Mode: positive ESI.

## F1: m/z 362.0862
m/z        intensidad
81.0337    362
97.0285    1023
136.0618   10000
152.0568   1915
Ion formula probably C11H17N5O7P+. RT 20 s.
Peak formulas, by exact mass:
- 152.0568 = C5H6N5O+
- 136.0618 = C5H6N5+
- 97.0285 = C5H5O2+
Candidates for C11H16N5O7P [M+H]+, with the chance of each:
- COP(=O)(O)OC1C(CO)OC(n2cnc3c(N)ncnc32)C1O: 0.30
- COP(=O)(O)OCC1OC(n2cnc3c(N)ncnc32)C(O)C1O: 0.03
- other: 0.67

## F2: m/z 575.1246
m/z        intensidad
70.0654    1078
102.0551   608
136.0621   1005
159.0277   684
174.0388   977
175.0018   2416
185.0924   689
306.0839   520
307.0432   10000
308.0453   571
Small ions: 136.0621 C5H6N5+, 102.0551 C4H8NO2+, 70.0654 C4H8N+. No formula scored well. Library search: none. RT 22 s.

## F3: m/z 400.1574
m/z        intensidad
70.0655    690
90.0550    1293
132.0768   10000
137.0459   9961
Small ions: 137.0459 C5H5N4O+, 90.0550 C3H8NO2+, 70.0655 C4H8N+. No formula scored well. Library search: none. RT 25 s.

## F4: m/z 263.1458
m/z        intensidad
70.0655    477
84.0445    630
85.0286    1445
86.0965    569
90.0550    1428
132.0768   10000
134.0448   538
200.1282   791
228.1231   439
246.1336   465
Ion formula probably C8H19N6O4+. RT 20 s.
Peak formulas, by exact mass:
- 134.0448 = C4H8NO4+ loss of C4H11N5
- 132.0768 = C4H10N3O2+ loss of C4H9N3O2
- 90.0550 = C3H8NO2+ loss of C5H11N5O2
- 86.0965 = C5H12N+ loss of C3H7N5O4
- 85.0286 = C4H5O2+ loss of C4H14N6O2
- 84.0445 = C4H6NO+ loss of C4H13N5O3
- 70.0655 = C4H8N+ loss of C4H11N5O4

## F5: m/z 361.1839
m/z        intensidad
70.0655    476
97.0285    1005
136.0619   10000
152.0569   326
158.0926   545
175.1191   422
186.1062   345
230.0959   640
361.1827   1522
Likely formula C13H24N6O6 ([M+H]+, ion C13H25N6O6+). A better scan would help confirm this. RT 19 s.
Peak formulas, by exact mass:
- 361.1827 = precursor
- 175.1191 = C6H15N4O2+ loss of C7H10N2O4
- 158.0926 = C6H12N3O2+
- 136.0619 = C5H6N5+
- 97.0285 = C5H5O2+
- 70.0655 = C4H8N+

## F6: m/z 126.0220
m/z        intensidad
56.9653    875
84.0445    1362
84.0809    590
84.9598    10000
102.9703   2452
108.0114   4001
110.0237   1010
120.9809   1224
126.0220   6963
C2H7NO3S, seen as [M+H]+; assigned to Taurine, NCCS(=O)(=O)O. Some main peaks are unassigned, so the spectrum may be mixed. RT 26 s.

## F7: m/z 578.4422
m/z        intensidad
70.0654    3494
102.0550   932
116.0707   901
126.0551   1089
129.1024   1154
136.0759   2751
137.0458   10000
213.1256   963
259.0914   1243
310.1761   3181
Small ions: 137.0458 C5H5N4O+, 136.0759 C8H10NO+, 129.1024 C6H13N2O+, 126.0551 C6H8NO2+, 116.0707 C5H10NO2+, 102.0550 C4H8NO2+, 70.0654 C4H8N+. No formula scored well. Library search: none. RT 24 s.

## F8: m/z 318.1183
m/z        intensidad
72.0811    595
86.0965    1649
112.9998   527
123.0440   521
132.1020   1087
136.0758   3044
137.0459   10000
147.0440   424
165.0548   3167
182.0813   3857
Small ions: 137.0459 C5H5N4O+, 136.0758 C8H10NO+, 132.1020 C6H14NO2+, 123.0440 C7H7O2+, 86.0965 C5H12N+, 72.0811 C4H10N+. Formula candidates: C14H24NO3S2+ (score 0.10, explains 87%). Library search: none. RT 22 s.
